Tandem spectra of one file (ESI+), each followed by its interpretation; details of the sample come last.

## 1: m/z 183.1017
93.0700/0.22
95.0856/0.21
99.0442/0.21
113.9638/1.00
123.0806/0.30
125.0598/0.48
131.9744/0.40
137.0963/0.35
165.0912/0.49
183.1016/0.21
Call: Likely formula C10H14O3 ([M+H]+, ion C10H15O3+). Retention 0.5 min.
Assigned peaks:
m/z 93.0700 C7H9+ (loss of C3H6O3)
m/z 95.0856 C7H11+ (loss of C3H4O3)
m/z 99.0442 C5H7O2+ (loss of C5H8O)
m/z 125.0598 C7H9O2+ (loss of C3H6O)
m/z 137.0963 C9H13O+ (loss of CH2O2)
m/z 165.0912 C10H13O2+ (loss of H2O)
m/z 183.1016 C10H15O3+ (precursor)

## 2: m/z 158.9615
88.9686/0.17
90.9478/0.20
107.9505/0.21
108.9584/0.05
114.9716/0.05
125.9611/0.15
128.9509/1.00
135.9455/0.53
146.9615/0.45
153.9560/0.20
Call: Likely inorganic or metal-containing ion. Retention 0.5 min.

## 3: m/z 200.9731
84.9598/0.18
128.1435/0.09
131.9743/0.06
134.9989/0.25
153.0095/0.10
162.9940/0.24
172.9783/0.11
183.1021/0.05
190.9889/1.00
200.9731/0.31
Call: Probably not a sample metabolite as such: calcium adduct ion, CaC8H3NO3+. Retention 0.6 min.

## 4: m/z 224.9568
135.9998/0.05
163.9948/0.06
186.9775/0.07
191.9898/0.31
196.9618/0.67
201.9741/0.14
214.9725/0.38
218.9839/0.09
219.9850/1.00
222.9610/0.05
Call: Likely inorganic or metal-containing ion. Retention 0.6 min.

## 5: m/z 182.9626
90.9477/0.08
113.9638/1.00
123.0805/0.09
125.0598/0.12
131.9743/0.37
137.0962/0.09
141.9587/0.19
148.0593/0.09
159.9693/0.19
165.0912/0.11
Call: Likely inorganic or metal-containing ion. A better scan would help confirm this. Retention 0.6 min.

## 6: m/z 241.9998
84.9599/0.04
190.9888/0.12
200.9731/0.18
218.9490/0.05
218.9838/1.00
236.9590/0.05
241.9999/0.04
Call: Likely inorganic or metal-containing ion. Retention 0.6 min.

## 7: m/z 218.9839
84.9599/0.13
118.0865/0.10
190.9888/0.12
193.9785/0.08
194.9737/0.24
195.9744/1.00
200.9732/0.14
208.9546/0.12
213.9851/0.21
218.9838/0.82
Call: Likely inorganic or metal-containing ion. Retention 0.6 min.

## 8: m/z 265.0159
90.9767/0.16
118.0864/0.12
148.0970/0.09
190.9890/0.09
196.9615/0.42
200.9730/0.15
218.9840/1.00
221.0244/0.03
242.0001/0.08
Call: Likely metal adduct ion. Retention 0.6 min.

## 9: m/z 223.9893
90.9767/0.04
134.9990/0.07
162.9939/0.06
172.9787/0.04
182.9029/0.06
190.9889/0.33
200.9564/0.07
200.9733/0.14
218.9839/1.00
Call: Likely metal adduct ion. Retention 0.6 min.

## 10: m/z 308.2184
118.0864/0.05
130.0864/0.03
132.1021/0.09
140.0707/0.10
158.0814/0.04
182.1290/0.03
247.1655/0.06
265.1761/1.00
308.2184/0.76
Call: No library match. Formula: undetermined. Fragments with one fitting formula: 132.1021 C6H14NO2+, 118.0864 C5H12NO2+. Retention 0.6 min.

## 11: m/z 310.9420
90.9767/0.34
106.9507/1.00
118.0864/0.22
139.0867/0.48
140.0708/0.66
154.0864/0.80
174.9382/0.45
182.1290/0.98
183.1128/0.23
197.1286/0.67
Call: Likely inorganic or metal-containing ion. A better scan would help confirm this. Retention 0.6 min.

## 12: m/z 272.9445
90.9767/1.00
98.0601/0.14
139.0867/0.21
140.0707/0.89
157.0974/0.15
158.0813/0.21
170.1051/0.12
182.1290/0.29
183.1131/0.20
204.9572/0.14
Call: Likely inorganic or metal-containing ion. A better scan would help confirm this. Retention 0.6 min.

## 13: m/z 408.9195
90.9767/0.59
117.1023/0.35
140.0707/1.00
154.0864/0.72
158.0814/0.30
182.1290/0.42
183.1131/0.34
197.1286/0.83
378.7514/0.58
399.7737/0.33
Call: Likely inorganic or metal-containing ion. A better scan would help confirm this. Retention 0.6 min.

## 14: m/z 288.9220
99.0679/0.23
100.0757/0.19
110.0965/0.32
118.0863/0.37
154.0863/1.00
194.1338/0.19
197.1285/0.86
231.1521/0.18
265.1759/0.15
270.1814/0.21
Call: Likely inorganic or metal-containing ion. A better scan would help confirm this. Retention 0.6 min.

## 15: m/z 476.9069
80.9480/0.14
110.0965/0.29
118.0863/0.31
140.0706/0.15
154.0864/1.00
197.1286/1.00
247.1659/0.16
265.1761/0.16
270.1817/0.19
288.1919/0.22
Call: Likely inorganic or metal-containing ion. A better scan would help confirm this. Retention 0.6 min.

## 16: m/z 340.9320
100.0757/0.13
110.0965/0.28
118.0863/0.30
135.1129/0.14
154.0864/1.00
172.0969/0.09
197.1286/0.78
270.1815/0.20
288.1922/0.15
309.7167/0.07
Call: Likely inorganic or metal-containing ion. A better scan would help confirm this. Retention 0.6 min.

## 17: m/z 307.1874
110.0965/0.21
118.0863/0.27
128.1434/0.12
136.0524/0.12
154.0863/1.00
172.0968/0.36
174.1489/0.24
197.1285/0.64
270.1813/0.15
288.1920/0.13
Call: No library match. Formula: undetermined. Fragments with one fitting formula: 174.1489 C9H20NO2+, 172.0968 C8H14NO3+, 128.1434 C8H18N+, 118.0863 C5H12NO2+, 110.0965 C7H12N+. Retention 0.6 min.

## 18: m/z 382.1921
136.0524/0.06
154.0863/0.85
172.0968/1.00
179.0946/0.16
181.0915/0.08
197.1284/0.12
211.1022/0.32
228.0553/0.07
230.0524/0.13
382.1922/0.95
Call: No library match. Formula: undetermined. Fragments with one fitting formula: 172.0968 C8H14NO3+, 154.0863 C8H12NO2+. Retention 0.7 min.

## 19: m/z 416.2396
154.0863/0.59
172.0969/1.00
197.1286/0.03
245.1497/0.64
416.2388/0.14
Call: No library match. Formula candidates: C19H34N3O7+, score 0.81. Top candidate: [M+H]+ of C19H33N3O7. Under C19H34N3O7+: main product ions: 245.1497 C11H21N2O4+, 172.0969 C8H14NO3+, 154.0863 C8H12NO2+. Retention 0.7 min.

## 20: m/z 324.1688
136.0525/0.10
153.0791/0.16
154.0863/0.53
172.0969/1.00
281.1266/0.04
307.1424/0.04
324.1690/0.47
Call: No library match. Formula candidates: C13H27ClN3O4+, score 0.23. Fragments with one fitting formula: 172.0969 C8H14NO3+, 154.0863 C8H12NO2+. Retention 0.7 min.

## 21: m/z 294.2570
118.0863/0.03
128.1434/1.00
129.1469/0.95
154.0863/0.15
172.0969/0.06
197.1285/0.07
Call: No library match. Formula: undetermined. Retention 0.7 min.

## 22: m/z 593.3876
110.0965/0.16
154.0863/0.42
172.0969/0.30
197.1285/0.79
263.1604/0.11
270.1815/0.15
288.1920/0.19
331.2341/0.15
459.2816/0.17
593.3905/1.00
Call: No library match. Formula: undetermined. Fragments with one fitting formula: 172.0969 C8H14NO3+, 154.0863 C8H12NO2+, 110.0965 C7H12N+. Retention 0.7 min.

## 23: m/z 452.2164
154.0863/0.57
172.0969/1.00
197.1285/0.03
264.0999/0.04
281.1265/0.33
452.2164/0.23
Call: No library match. Formula: undetermined. Fragments with one fitting formula: 172.0969 C8H14NO3+, 154.0863 C8H12NO2+. Retention 0.7 min.

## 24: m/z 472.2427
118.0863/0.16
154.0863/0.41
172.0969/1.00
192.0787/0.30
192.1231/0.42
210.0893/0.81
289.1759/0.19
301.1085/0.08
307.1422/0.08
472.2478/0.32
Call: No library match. Formula: undetermined. Fragments with one fitting formula: 172.0969 C8H14NO3+, 154.0863 C8H12NO2+, 118.0863 C5H12NO2+. Retention 0.7 min.

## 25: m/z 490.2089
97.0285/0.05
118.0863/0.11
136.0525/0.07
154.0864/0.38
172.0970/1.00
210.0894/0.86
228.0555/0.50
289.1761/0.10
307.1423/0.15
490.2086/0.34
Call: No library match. Formula: undetermined. Fragments with one fitting formula: 172.0970 C8H14NO3+, 154.0864 C8H12NO2+, 118.0863 C5H12NO2+, 97.0285 C5H5O2+. Retention 0.7 min.

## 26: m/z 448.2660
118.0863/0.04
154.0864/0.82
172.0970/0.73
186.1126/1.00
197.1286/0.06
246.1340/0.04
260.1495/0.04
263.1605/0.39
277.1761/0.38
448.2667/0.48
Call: Best ion formula, uncertain: C20H38N3O8+. Retention 0.7 min.
Assigned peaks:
m/z 154.0864 C8H12NO2+
m/z 172.0970 C8H14NO3+
m/z 186.1126 C9H16NO3+
m/z 197.1286 C10H17N2O2+
m/z 260.1495 C12H22NO5+
m/z 263.1605 C11H23N2O5+
m/z 277.1761 C12H25N2O5+
m/z 448.2667 C20H38N3O8+ (precursor)

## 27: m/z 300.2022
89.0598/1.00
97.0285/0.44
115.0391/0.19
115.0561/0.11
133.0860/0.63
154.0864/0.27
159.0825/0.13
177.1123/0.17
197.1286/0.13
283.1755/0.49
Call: Best ion formula, uncertain: C12H30NO7+. This ion alone may not settle the call. Retention 0.7 min.
Assigned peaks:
m/z 89.0598 C4H9O2+
m/z 97.0285 C5H5O2+
m/z 115.0391 C5H7O3+
m/z 154.0864 C8H12NO2+
m/z 283.1755 C12H27O7+ (loss of NH3)

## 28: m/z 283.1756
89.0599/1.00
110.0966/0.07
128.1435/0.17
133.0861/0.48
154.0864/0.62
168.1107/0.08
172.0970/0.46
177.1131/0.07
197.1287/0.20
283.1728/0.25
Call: [M+H]+ of C12H26O7; best candidate, uncertain: Hexaethylene glycol, OCCOCCOCCOCCOCCOCCO. Retention 0.7 min.
Assigned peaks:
m/z 89.0599 C4H9O2+
m/z 177.1131 C8H17O4+
m/z 283.1728 C12H27O7+ (precursor)
Ranked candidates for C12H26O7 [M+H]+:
Hexaethylene glycol, OCCOCCOCCOCCOCCOCCO (62%)
not listed (38%)

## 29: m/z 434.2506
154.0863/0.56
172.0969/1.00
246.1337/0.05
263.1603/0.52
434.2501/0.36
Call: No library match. Formula candidates: C19H36N3O8+, score 0.23. Fragments with one fitting formula: 172.0969 C8H14NO3+, 154.0863 C8H12NO2+. Retention 0.8 min.

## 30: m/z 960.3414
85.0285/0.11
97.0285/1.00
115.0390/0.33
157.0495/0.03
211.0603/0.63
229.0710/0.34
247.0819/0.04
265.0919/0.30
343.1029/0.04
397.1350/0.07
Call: Tentatively OCC1OC(OC2C(OC3OCC(O)C(O)C3O)COC(OC3COC(OC4COC(O)C(O)C4O)C(OC4OC(CO)C(O)C4O)C3OC3OC(CO)C(O)C3O)C2O)C(O)C1O or a related isomer (C35H58O29, [M+NH4]+). Retention 0.8 min.
Assigned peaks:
m/z 85.0285 C4H5O2+
m/z 97.0285 C5H5O2+
m/z 115.0390 C5H7O3+
m/z 211.0603 C10H11O5+
m/z 229.0710 C10H13O6+
m/z 247.0819 C10H15O7+
m/z 265.0919 C10H17O8+
m/z 397.1350 C15H25O12+

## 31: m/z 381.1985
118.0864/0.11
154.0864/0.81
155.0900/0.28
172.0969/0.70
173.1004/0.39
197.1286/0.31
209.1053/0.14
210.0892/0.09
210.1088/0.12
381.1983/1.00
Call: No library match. Formula: undetermined. Fragments with one fitting formula: 172.0969 C8H14NO3+, 154.0864 C8H12NO2+, 118.0864 C5H12NO2+. Retention 0.8 min.

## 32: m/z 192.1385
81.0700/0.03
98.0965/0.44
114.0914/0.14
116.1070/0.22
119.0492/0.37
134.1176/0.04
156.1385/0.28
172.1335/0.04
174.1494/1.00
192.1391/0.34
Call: Composition C12H18NO+; not identified further. Retention 0.9 min.

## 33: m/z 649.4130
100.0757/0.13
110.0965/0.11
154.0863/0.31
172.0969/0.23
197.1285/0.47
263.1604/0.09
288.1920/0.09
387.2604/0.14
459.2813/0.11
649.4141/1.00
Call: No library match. Formula: undetermined. Fragments with one fitting formula: 172.0969 C8H14NO3+, 154.0863 C8H12NO2+, 110.0965 C7H12N+, 100.0757 C5H10NO+. Retention 0.9 min.

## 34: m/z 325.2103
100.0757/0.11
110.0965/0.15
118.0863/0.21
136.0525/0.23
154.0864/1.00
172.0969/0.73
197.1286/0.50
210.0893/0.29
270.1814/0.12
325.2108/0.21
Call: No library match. Formula: undetermined. Fragments with one fitting formula: 172.0969 C8H14NO3+, 154.0864 C8H12NO2+, 118.0863 C5H12NO2+, 110.0965 C7H12N+, 100.0757 C5H10NO+. Retention 0.9 min.

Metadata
Source given for the study: environmental samples
Acquired on: Q Exactive
Study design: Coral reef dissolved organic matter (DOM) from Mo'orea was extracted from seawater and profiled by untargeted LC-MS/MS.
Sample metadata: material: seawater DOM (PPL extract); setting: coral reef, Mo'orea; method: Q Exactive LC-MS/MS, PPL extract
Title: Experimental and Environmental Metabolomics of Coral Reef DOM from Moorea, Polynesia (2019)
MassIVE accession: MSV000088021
